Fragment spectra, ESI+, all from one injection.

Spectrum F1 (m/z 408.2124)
86.097=33 C5H12N+
103.055=14 C8H7+
110.069=16
120.079=100 C8H10N+
129.105=15
136.077=31 C8H10NO+
147.111=18
156.075=19
162.056=16
172.060=13 C7H10NO4+
214.117=15 C9H16N3O3+
218.013=22
233.164=29 C14H21N2O+
244.060=13
247.144=14 C14H19N2O2+
263.144=13 C19H19O+
279.072=14
285.106=20 C12H17N2O6+
Assignment: C20H30N3O6+; most likely C20H29N3O6 as [M+H]+. No structure assigned. A better scan would help confirm this. Estimated probability 0.90. Retention 2.6 min.
Chance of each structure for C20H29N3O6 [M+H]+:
- 6% Leu-Phe-Glu, CC(C)CC(N)C(=O)NC(Cc1ccccc1)C(=O)NC(CCC(=O)O)C(=O)O
- 5% Phe-Leu-Glu, CC(C)CC(NC(=O)C(N)Cc1ccccc1)C(=O)NC(CCC(=O)O)C(=O)O
- 89% not listed

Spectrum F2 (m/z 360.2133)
84.045=33 C4H6NO+
86.097=48 C5H12N+
102.055=44 C4H8NO2+
110.071=69 C5H8N3+
120.080=26 C8H10N+
129.067=32
132.101=64 C6H14NO2+
156.077=36 C6H10N3O2+
156.102=78 C8H14NO2+
183.115=36
197.128=100 C10H17N2O2+
201.123=28 C9H17N2O3+
229.118=36 C10H17N2O4+
242.149=27 C11H20N3O3+
243.135=57 C11H19N2O4+
257.107=64
305.155=30
315.190=30 C15H27N2O5+ (CH3NO lost)
Assignment: Best ion formula, uncertain: C16H30N3O6+. Estimated probability 0.54. Retention 2.7 min.

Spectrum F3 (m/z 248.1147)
110.070=12 C5H8N3+
133.976=10
147.040=10
151.045=13
158.057=10
159.064=10
182.062=16
186.079=12
189.105=14
202.073=54 C9H8N5O+ (C2H6O lost)
203.079=14
214.073=34 C10H8N5O+ (CH6O lost)
215.080=66
216.087=16 C10H10N5O+ (CH4O lost)
217.097=48
230.103=46 C11H12N5O+ (H2O lost)
231.110=25
248.114=100 precursor
Assignment: Best ion formula, uncertain: C11H14N5O2+. Estimated probability 0.55. Retention 0.9 min.
Chance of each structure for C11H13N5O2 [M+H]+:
- 13% CC(CO)c1cn2c3nc[nH]c3c(=O)n(C)c2n1 (in silico)
- 87% not listed

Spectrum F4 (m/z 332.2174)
86.096=41 C5H12N+
105.054=22 C4H9O3+
110.070=44
110.097=27 C7H12N+
128.108=28 C7H14NO+
132.044=88 C8H6NO+
133.052=24
137.048=33
146.061=38 C9H8NO+
155.117=28 C8H15N2O+
173.127=100 C8H17N2O2+
174.133=25
187.143=34 C9H19N2O2+
188.071=24
189.067=28
244.108=60
255.145=23
330.121=49
Assignment: C15H30N3O5+; most likely C15H29N3O5 as [M+H]+. No structure assigned. A better scan would help confirm this. Estimated probability 0.88. Retention 2.4 min.
Chance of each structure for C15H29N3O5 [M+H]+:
- 15% Thr-Val-Ile, CCC(C)C(NC(=O)C(NC(=O)C(N)C(C)O)C(C)C)C(=O)O
- 14% Thr-Val-Leu, CC(C)CC(NC(=O)C(NC(=O)C(N)C(C)O)C(C)C)C(=O)O
- 71% not listed

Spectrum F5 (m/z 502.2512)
84.082=22 C5H10N+
86.096=41 C5H12N+
129.102=53 C6H13N2O+
130.086=42 C6H12NO2+
147.112=66 C6H15N2O2+
157.061=25 C6H9N2O3+
173.127=23
181.098=80 C9H13N2O2+
201.124=80 C9H17N2O3+
209.093=100 C10H13N2O3+
213.086=28 C9H13N2O4+
215.140=34 C10H19N2O3+
229.120=39 C10H17N2O4+
260.197=41 C12H26N3O3+
272.087=44 C10H14N3O6+
290.099=48 C10H16N3O7+
324.117=23
462.254=40
Assignment: Best ion formula, uncertain: C21H36N5O9+. The call may need more than this one scan. Estimated probability 0.72. Retention 2.9 min.

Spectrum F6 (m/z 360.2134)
85.030=25
86.097=100 C5H12N+
102.056=21 C4H8NO2+
120.081=34 C8H10N+
124.039=20 C6H6NO2+
129.102=26 C6H13N2O+
131.097=21
132.100=25
147.113=28 C6H15N2O2+
150.055=38 C8H8NO2+
178.051=35 C9H8NO3+
183.112=93 C9H15N2O2+
197.127=37 C10H17N2O2+
215.138=48 C10H19N2O3+
228.136=28
229.118=50 C10H17N2O4+
230.123=21
305.157=21
Assignment: C16H30N3O6+; most likely C16H29N3O6 as [M+H]+. No structure assigned. A better scan would help confirm this. Estimated probability 0.80. Retention 2.6 min.

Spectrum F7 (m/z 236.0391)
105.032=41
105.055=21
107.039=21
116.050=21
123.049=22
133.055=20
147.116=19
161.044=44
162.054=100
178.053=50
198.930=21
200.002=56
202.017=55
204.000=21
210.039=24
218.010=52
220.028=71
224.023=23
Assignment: By mass alone: 116.050 C8H6N+, 105.055 C4H9O3+. Retention 1.5 min.

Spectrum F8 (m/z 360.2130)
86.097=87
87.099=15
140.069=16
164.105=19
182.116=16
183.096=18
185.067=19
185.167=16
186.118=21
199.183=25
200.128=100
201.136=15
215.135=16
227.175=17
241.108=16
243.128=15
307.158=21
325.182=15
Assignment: Best ion formula, uncertain: C16H30N3O6+. The call may need more than this one scan. Retention 1.3 min.

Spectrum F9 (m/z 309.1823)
83.058=14
87.043=24 C4H7O2+
107.049=64 C7H7O+
116.070=31 C5H10NO2+
126.091=14 C7H12NO+
130.064=18
149.057=13 C4H9N2O4+
151.095=14
162.056=15 C9H8NO2+
201.042=14
206.116=100 C12H16NO2+
207.121=15
219.013=17
268.926=15
282.033=17
292.153=43 C16H22NO4+ (NH3 lost)
293.162=16
300.043=24
Assignment: Best ion formula, uncertain: C16H25N2O4+. A better scan would help confirm this. Estimated probability 0.86. Retention 1.7 min.

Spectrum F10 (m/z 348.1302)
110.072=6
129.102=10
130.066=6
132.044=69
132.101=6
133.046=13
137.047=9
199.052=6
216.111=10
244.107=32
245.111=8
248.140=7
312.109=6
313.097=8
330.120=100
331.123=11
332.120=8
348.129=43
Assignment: Mass differences fit H2O to 330.120. By mass alone: 130.066 C9H8N+. Retention 2.4 min.

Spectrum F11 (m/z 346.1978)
86.094=14
98.095=10 C6H12N+
110.021=9
129.101=13 C6H13N2O+
130.052=10
130.092=9
132.102=14 C6H14NO2+
141.100=12
152.067=9 C3H10N3O4+
157.106=8
183.110=11
184.037=100
185.040=25
185.082=10 C9H13O4+
187.110=8
201.124=37 C9H17N2O3+
212.090=10 C10H14NO4+
312.016=8
Assignment: C15H28N3O6+; most likely C15H27N3O6 as [M+H]+. No structure assigned. A better scan would help confirm this. Estimated probability 0.91. Retention 2.6 min.
Chance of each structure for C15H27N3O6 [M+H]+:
- 13% Asp-Ile-Val, CCC(C)C(NC(=O)C(N)CC(=O)O)C(=O)NC(C(=O)O)C(C)C
- 11% Asp-Leu-Val, CC(C)CC(NC(=O)C(N)CC(=O)O)C(=O)NC(C(=O)O)C(C)C
- 76% not listed

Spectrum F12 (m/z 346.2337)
86.096=22 C5H12N+
98.096=9 C6H12N+
101.070=15 C4H9N2O+
120.079=8
129.103=11 C6H13N2O+
130.064=12
132.100=16
142.123=25 C8H16NO+
143.120=13
169.132=17 C9H17N2O+
173.129=13 C8H17N2O2+
181.063=11
187.144=100 C9H19N2O2+
188.145=11
200.065=10
233.150=16 C10H21N2O4+
275.148=55
276.150=12
Assignment: Best ion formula, uncertain: C16H32N3O5+. Estimated probability 0.52. Retention 3.1 min.
Chance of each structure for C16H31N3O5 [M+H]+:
- 21% Thr-Ile-Ile, CCC(C)C(NC(=O)C(NC(=O)C(N)C(C)O)C(C)CC)C(=O)O
- 12% Thr-Leu-Ile, CCC(C)C(NC(=O)C(CC(C)C)NC(=O)C(N)C(C)O)C(=O)O
- 4% Thr-Ile-Leu, CCC(C)C(NC(=O)C(N)C(C)O)C(=O)NC(CC(C)C)C(=O)O
- 3% Thr-Leu-Leu, CC(C)CC(NC(=O)C(CC(C)C)NC(=O)C(N)C(C)O)C(=O)O
- 3% Leu-Thr-Ile, CCC(C)C(NC(=O)C(NC(=O)C(N)CC(C)C)C(C)O)C(=O)O
- 57% not listed

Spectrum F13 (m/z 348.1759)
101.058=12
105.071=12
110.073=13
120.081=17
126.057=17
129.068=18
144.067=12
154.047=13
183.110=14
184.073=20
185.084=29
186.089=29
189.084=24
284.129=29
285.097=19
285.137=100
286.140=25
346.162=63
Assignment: By mass alone: 120.081 C8H10N+, 105.071 C8H9+. Retention 0.9 min.

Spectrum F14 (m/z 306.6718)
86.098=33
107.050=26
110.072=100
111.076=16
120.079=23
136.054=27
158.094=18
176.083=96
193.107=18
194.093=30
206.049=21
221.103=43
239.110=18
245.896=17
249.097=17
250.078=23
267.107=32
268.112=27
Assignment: No annotation. Retention 2.2 min.

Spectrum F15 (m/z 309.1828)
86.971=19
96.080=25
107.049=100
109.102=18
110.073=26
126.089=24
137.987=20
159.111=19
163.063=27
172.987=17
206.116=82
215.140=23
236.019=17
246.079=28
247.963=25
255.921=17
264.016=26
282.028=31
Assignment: Best ion formula, uncertain: C16H25N2O4+. A better scan would help confirm this. Some main peaks are unassigned, so the spectrum may be mixed. Retention 1.7 min.

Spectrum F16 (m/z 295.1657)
84.079=6
95.059=14 C5H7N2+
97.075=11 C5H9N2+
101.058=11
107.059=6
121.077=9 C7H9N2+
133.075=29
134.077=5
136.076=10 C8H10NO+
177.103=19 C10H13N2O+
195.113=100 C10H15N2O2+
196.116=11
208.125=6
209.092=5 C10H13N2O3+ (C5H10O lost)
230.939=6
249.157=6
272.923=5
295.164=93 precursor
Assignment: Best ion formula, uncertain: C15H23N2O4+. Estimated probability 0.61. Retention 2.2 min.

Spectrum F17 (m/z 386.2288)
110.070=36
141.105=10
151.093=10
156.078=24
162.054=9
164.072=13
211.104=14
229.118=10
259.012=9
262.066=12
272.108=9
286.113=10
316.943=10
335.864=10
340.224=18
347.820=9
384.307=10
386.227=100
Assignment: Mass differences fit CH2O2 to 340.224. Retention 1.7 min.

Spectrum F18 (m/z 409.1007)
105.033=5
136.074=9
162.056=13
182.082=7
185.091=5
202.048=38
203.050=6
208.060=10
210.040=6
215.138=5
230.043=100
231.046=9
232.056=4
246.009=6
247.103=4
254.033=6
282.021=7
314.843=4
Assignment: Formula candidates: C17H21N4O4S2+, score 0.11. Retention 1.6 min.

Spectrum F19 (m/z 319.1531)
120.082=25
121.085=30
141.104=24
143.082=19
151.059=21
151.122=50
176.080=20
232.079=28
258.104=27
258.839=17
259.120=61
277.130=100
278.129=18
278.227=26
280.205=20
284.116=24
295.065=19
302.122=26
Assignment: Best ion formula, uncertain: C14H19N6O3+. A better scan would help confirm this. Retention 1.9 min.

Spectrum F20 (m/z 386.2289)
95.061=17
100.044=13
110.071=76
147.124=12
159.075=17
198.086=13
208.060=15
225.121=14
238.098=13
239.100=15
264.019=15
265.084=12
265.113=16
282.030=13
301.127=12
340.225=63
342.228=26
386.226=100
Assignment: Mass differences fit CH2O2 to 340.225. By mass alone: 147.124 C5H15N4O+, 95.061 C5H7N2+. Retention 1.7 min.

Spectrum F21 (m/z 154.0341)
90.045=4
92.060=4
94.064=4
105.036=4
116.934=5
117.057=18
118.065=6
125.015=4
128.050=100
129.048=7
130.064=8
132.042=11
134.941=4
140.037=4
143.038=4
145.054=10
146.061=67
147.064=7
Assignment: No confident match or formula. Retention 2.5 min.

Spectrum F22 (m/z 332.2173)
86.096=11 C5H12N+
101.069=43
110.071=22 C5H8N3+
116.070=10 C5H10NO2+
120.081=33 C8H10N+
128.108=34 C7H14NO+
129.103=26 C6H13N2O+
132.045=12 C8H6NO+
137.064=12
143.119=12 C7H15N2O+
173.129=100 C8H17N2O2+
187.143=25 C9H19N2O2+
190.145=12 C9H20NO3+
198.127=12 C14H16N+
200.138=12 C9H18N3O2+
231.115=10
268.031=10
268.138=15
Assignment: C15H30N3O5+; most likely C15H29N3O5 as [M+H]+. No structure assigned. A better scan would help confirm this. Estimated probability 0.90. Retention 2.3 min.
Chance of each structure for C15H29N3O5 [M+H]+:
- 15% Thr-Val-Ile, CCC(C)C(NC(=O)C(NC(=O)C(N)C(C)O)C(C)C)C(=O)O
- 14% Thr-Val-Leu, CC(C)CC(NC(=O)C(NC(=O)C(N)C(C)O)C(C)C)C(=O)O
- 71% not listed

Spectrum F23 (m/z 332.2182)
86.097=19 C5H12N+
110.071=12 C5H8N3+
120.079=9
123.045=13 C7H7O2+
128.107=18 C7H14NO+
147.047=9
161.061=10 C10H9O2+
173.130=100
174.069=8
174.129=21 C12H16N+
179.089=11
183.114=9 C9H15N2O2+
186.042=9
193.128=9
201.123=9 C9H17N2O3+
213.052=10
233.084=8
241.130=11
Assignment: Best ion formula, uncertain: C15H30N3O5+. A better scan would help confirm this. Estimated probability 0.71. Retention 3.0 min.
Chance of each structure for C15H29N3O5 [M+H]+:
- 13% Ser-Leu-Leu, CC(C)CC(NC(=O)C(CC(C)C)NC(=O)C(N)CO)C(=O)O
- 10% Ser-Ile-Ile, CCC(C)C(NC(=O)C(NC(=O)C(N)CO)C(C)CC)C(=O)O
- 6% Ser-Ile-Leu, CCC(C)C(NC(=O)C(N)CO)C(=O)NC(CC(C)C)C(=O)O
- 5% Thr-Val-Ile, CCC(C)C(NC(=O)C(NC(=O)C(N)C(C)O)C(C)C)C(=O)O
- 5% Ser-Leu-Ile, CCC(C)C(NC(=O)C(CC(C)C)NC(=O)C(N)CO)C(=O)O
- 61% not listed

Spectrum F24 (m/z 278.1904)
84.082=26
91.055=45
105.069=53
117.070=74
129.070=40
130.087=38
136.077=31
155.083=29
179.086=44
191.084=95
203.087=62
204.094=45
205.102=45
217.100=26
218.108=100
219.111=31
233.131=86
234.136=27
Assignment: Composition C20H24N+; not identified further. Retention 2.7 min.

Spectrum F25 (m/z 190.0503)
84.962=12
89.036=26
97.991=9
105.966=9
116.049=43 C8H6N+ (C2H2O3 lost)
116.072=9
117.975=10
128.031=10
134.066=10
144.044=63 C9H6NO+ (CH2O2 lost)
144.995=10
145.047=13
149.968=13
162.055=100 C9H8NO2+ (CO lost)
162.983=12
163.063=14
163.980=11
168.919=14
Assignment: C10H8NO3+; most likely C10H7NO3 as [M+H]+. No structure assigned. Estimated probability 0.80. Retention 1.3 min.

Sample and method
Organism: Mus musculus
MS platform: maXis
This injection: treatment: pHMO in drinking water; material: feces; time: day of treatment: d1; method: C18 reverse phase, positive ESI LC-MS/MS; treatment stage: Treatment
MassIVE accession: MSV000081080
